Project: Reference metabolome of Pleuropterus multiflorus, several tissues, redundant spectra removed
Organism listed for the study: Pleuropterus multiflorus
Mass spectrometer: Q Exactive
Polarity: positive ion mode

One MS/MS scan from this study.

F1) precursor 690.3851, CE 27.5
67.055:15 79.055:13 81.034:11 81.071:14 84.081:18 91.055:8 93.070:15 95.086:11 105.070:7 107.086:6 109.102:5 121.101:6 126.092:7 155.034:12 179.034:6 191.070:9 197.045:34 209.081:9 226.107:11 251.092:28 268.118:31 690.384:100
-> Tentative formulas, best first: C37H56NO11+ 0.47. By mass alone: 93.070 C7H9+, 84.081 C5H10N+, 81.071 C6H9+.
